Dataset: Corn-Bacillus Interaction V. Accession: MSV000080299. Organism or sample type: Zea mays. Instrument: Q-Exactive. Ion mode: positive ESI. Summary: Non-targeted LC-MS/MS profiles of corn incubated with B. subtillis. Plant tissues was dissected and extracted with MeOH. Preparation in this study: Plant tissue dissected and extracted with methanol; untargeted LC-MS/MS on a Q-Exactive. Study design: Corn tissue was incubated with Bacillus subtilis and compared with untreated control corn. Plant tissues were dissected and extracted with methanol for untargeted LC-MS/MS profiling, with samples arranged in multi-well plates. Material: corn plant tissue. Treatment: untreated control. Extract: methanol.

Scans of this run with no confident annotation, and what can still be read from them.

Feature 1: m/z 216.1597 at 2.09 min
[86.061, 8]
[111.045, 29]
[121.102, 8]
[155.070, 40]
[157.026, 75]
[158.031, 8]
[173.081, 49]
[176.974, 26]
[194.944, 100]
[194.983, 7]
Best ion formula, uncertain: C11H22NO3+. This scan alone may not settle the call. Some main peaks are unassigned, so the spectrum may be mixed.

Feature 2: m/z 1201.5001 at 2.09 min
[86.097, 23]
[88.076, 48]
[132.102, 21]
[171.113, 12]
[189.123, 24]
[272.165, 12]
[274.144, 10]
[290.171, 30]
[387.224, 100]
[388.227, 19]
Low-mass fragments fit 88.076 C4H10NO+, 86.097 C5H12N+. Commonly read as 86.097 (leucine or isoleucine immonium), though other structures fit. No confident formula. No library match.

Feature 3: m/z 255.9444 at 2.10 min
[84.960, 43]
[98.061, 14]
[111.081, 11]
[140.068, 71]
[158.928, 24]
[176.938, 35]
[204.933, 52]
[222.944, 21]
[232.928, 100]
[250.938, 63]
Likely inorganic or metal-containing ion.

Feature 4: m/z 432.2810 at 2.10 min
[87.044, 6] (C4H7O2+)
[89.060, 100] (C4H9O2+)
[90.063, 4]
[133.086, 72] (C6H13O3+)
[134.089, 5]
[177.112, 23] (C8H17O4+)
[221.138, 3]
[283.174, 3]
[415.254, 20] (C18H39O10+ (NH3 lost))
[416.257, 4]
[M+NH4]+ of C18H38O10, probably Nonaethylene glycol, OCCOCCOCCOCCOCCOCCOCCOCCOCCO.
Possible structures for C18H38O10 [M+NH4]+ (probability): 88% Nonaethylene glycol, OCCOCCOCCOCCOCCOCCOCCOCCOCCO; 12% something else

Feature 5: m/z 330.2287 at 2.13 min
[76.077, 7] (C3H10NO+)
[81.070, 11] (C6H9+)
[84.082, 7] (C5H10N+)
[116.107, 100] (C6H14NO+)
[117.111, 5]
[123.117, 27] (C9H15+)
[124.088, 9]
[165.116, 8]
[207.127, 10]
[330.228, 50] (precursor)
Ion C17H32NO5+, likely [M+H]+ of C17H31NO5; structure open. This scan alone may not settle the call.

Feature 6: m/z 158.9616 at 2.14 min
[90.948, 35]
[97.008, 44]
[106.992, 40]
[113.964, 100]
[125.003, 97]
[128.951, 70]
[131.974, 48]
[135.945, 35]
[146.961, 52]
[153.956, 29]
Likely inorganic or metal-containing ion.

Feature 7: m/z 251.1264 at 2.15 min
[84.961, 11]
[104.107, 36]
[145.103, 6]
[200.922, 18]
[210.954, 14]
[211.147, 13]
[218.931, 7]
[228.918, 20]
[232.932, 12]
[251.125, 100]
Low-mass fragments fit 104.107 C5H14NO+. Commonly read as 104.107 (choline), though other structures fit. No confident formula. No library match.

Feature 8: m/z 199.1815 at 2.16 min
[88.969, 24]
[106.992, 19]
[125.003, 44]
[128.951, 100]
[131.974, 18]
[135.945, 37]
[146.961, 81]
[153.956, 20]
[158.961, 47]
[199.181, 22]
Best ion formula, uncertain: C11H23N2O+. The call may need more than this one scan. Some main peaks are unassigned, so the spectrum may be mixed.
